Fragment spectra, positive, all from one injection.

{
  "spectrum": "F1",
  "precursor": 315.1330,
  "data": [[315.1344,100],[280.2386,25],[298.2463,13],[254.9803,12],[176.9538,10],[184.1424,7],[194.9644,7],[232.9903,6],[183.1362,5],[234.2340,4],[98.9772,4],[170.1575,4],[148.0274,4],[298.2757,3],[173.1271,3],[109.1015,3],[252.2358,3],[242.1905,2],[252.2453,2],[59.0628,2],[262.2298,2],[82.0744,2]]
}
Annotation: Small ions: 109.1015 C8H13+. Observed at 0.9 min.

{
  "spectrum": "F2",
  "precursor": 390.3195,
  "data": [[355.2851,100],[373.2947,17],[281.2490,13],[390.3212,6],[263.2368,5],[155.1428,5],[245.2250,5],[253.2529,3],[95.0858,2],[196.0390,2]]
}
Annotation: C21H44NO5+; most likely C21H40O5 as [M+NH4]+. No structure assigned. Likely class: Glycerolipids. (p = 0.99). Observed at 1.5 min.
Fragment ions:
155.1428 C10H19O+
245.2250 C18H29+
263.2368 C18H31O+
281.2490 C18H33O2+
355.2851 C21H39O4+
373.2947 C21H41O5+
390.3212 C21H44NO5+ (precursor)

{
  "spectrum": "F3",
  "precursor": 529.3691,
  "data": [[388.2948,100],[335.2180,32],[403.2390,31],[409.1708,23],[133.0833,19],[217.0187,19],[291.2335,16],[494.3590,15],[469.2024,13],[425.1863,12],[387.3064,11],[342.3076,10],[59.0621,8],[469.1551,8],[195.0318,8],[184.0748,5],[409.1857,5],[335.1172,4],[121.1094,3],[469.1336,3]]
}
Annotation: Best ion formula, uncertain: C29H53O8+. This ion alone may not settle the call. Observed at 1.5 min.

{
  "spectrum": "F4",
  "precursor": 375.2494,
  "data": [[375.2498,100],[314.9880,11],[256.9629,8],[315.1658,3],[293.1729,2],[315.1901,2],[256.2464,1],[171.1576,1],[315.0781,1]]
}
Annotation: Ion formula C21H36NaO4+; adduct and structure open. This ion alone may not settle the call. Observed at 1.7 min.

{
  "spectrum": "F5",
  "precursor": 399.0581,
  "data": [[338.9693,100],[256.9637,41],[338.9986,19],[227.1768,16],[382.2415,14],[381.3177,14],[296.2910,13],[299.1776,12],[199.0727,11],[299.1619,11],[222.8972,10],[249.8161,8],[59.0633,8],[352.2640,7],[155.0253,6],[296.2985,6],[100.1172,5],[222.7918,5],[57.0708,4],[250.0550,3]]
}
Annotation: Reads as inorganic or metal-containing ion. (p = 0.80). Observed at 1.7 min.

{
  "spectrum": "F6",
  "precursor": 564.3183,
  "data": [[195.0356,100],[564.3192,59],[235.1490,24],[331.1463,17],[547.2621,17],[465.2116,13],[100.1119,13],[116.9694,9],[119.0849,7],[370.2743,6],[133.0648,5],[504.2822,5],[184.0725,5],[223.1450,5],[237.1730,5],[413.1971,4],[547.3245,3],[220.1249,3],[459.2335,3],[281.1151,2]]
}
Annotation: Small ions: 119.0849 C9H11+, 100.1119 C6H14N+. Observed at 2.0 min.

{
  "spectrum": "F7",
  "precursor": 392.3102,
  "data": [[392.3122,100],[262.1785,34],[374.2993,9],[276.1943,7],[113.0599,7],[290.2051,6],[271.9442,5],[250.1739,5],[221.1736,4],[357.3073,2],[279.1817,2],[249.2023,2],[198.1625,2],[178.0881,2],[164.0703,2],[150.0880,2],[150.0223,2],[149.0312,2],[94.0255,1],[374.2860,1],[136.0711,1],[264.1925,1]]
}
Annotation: Losses from the precursor: H2O to 374.2993. Tentative formulas, best first: C19H42N3O5+ 0.68. Top candidate: [M+H]+ of C19H41N3O5. If C19H42N3O5+: main product ions: 374.2993 C19H40N3O4+, 164.0703 C9H10NO2+, 150.0880 C4H12N3O3+, 113.0599 C6H9O2+. Observed at 2.0 min.

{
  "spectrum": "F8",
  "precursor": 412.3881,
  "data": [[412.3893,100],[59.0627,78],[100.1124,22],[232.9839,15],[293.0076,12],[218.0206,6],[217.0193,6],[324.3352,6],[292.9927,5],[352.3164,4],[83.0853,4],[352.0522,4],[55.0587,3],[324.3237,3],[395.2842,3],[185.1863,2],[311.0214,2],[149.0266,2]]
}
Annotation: Small ions: 100.1124 C6H14N+, 83.0853 C6H11+. Observed at 2.0 min.

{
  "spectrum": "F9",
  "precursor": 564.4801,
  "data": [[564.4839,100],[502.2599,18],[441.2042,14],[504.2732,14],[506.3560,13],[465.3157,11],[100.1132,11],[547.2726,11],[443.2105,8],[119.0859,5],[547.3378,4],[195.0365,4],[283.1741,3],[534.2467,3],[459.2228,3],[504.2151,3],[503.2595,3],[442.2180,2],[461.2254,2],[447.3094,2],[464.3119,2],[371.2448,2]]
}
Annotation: Small ions: 119.0859 C9H11+, 100.1132 C6H14N+. Observed at 2.2 min.

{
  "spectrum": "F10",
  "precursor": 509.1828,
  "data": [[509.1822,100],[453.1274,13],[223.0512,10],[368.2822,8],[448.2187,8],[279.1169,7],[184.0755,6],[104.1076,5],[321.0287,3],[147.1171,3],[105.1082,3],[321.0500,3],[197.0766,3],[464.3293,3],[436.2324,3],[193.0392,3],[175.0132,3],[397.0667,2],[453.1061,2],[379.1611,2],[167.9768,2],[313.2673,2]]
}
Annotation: Small ions: 147.1171 C11H15+, 104.1076 C5H14NO+. Possible markers: 104.1076 (choline). Observed at 2.3 min.

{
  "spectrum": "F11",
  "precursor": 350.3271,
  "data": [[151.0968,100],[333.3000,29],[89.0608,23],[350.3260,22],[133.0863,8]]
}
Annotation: [M+NH4]+ of C19H40O4; a weak lead is 2-[2-(2-tridecoxyethoxy)ethoxy]ethanol, CCCCCCCCCCCCCOCCOCCOCCO or something close to it. Likely class: Organooxygen compounds. (p = 0.51). Observed at 2.3 min.
Possible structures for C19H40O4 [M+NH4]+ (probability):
2-[2-(2-tridecoxyethoxy)ethoxy]ethanol, CCCCCCCCCCCCCOCCOCCOCCO (0.51)
something else (0.49)
Fragment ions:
151.0968 C6H15O4+
333.3000 C19H41O4+
350.3260 C19H44NO4+ (precursor)

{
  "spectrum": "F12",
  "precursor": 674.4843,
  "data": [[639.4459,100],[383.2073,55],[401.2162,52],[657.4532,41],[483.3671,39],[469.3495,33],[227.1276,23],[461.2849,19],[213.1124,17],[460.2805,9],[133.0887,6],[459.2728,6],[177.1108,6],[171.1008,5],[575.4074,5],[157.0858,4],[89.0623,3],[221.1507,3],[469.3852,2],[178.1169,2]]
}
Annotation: Best ion formula, uncertain: C36H68NO10+. Observed at 2.4 min.
Fragment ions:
171.1008 C9H15O3+
213.1124 C11H17O4+
227.1276 C12H19O4+
401.2162 C20H33O8+
469.3495 C27H49O6+
483.3671 C28H51O6+
639.4459 C36H63O9+
657.4532 C36H65O10+

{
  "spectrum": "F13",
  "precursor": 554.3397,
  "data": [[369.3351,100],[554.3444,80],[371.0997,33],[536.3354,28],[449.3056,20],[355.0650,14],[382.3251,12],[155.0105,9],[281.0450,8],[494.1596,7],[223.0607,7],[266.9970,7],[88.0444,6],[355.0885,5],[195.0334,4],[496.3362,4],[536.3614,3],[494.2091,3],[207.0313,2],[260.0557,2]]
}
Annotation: A weak lead: LPS 20:0, C26H52NO9P, [M+H]+. (p = 0.66). Observed at 2.5 min.
Fragment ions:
155.0105 C3H8O5P+
223.0607 C11H11O5+
369.3351 C23H45O3+
449.3056 C23H46O6P+
536.3354 C26H51NO8P+
554.3444 C26H53NO9P+ (precursor)

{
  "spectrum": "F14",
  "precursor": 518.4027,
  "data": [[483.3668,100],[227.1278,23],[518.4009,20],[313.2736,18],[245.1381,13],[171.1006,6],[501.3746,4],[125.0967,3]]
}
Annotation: Best ion formula, uncertain: C28H56NO7+. Observed at 2.6 min.
Fragment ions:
171.1006 C9H15O3+
227.1278 C12H19O4+
245.1381 C12H21O5+
313.2736 C19H37O3+
483.3668 C28H51O6+
518.4009 C28H56NO7+ (precursor)

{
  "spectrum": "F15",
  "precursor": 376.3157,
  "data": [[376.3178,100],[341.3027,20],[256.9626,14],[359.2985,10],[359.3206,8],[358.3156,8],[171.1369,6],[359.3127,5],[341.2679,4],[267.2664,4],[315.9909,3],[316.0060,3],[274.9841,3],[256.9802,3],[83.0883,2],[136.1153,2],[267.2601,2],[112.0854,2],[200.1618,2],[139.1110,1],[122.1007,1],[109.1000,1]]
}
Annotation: Best ion formula, uncertain: C22H43NNaO2+. This ion alone may not settle the call. Observed at 2.6 min.

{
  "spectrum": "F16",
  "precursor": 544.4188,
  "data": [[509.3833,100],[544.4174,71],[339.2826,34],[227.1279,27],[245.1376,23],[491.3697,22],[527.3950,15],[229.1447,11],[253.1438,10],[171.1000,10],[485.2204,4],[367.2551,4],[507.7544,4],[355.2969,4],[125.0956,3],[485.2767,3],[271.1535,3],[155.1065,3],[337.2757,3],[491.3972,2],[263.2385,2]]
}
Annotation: Best ion formula, uncertain: C30H58NO7+. Observed at 2.6 min.
Fragment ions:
227.1279 C12H19O4+
229.1447 C12H21O4+
245.1376 C12H21O5+
253.1438 C14H21O4+
509.3833 C30H53O6+
527.3950 C30H55O7+
544.4174 C30H58NO7+ (precursor)

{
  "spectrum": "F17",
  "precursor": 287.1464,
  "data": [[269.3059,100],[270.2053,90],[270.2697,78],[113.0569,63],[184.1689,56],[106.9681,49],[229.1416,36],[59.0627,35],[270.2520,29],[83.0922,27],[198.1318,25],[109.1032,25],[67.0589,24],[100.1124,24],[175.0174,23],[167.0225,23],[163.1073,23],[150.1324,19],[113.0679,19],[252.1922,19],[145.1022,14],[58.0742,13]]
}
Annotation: Small ions: 163.1073 C6H15N2O3+, 145.1022 C11H13+, 100.1124 C6H14N+. Observed at 2.6 min.

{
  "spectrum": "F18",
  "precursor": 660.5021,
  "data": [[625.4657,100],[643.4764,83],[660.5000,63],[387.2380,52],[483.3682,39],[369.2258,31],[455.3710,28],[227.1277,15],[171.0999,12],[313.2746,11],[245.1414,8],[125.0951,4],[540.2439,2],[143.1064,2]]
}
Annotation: Best ion formula, uncertain: C36H70NO9+. Observed at 3.2 min.
Fragment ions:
227.1277 C12H19O4+
313.2746 C19H37O3+
387.2380 C20H35O7+
455.3710 C27H51O5+
483.3682 C28H51O6+
625.4657 C36H65O8+
643.4764 C36H67O9+
660.5000 C36H70NO9+ (precursor)

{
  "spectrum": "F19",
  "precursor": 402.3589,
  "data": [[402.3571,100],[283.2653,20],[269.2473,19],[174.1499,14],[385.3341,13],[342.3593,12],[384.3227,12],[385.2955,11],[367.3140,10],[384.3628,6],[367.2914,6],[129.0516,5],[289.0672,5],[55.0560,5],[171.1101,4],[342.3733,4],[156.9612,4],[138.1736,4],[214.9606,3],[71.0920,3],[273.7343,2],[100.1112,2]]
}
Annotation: Losses from the precursor: NH3 to 385.3341. Small ions: 174.1499 C9H20NO2+, 100.1112 C6H14N+. Observed at 3.2 min.

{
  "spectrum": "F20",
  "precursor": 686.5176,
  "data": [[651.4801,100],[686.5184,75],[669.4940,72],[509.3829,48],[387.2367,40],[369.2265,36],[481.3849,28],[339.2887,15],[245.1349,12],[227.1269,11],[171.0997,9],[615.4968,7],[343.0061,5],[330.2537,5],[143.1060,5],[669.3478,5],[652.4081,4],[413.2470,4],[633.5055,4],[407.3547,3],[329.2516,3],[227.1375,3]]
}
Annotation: Losses from the precursor: NH3 to 669.4940, H2O + NH3 to 651.4801. Observed at 3.3 min.

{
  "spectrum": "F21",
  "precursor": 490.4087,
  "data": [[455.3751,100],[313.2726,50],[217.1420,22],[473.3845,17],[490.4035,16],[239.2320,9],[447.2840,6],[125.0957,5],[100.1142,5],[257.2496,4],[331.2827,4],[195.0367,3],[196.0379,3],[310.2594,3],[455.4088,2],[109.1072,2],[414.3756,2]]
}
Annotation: Losses from the precursor: NH3 to 473.3845, H2O + NH3 to 455.3751. Tentative formulas, best first: C27H56NO6+ 0.85. Top candidate: [M+NH4]+ of C27H52O6. If C27H56NO6+: main product ions: 473.3845 C27H53O6+, 455.3751 C27H51O5+, 313.2726 C19H37O3+, 125.0957 C8H13O+. Observed at 3.3 min.

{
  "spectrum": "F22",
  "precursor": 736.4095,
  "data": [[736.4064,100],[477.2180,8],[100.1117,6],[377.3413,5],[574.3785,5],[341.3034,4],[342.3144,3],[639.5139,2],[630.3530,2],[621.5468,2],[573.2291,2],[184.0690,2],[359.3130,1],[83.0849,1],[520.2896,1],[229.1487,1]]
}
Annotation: Small ions: 100.1117 C6H14N+, 83.0849 C6H11+. Observed at 3.5 min.

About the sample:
Species: Mus musculus
Genotype: wild type
Strain: BTBR
Method: QTOF positive mode
Time: 36 weeks of age
Material: sciatic nerve
Treatment: high-fat diet (54% kcal lard)
Dataset: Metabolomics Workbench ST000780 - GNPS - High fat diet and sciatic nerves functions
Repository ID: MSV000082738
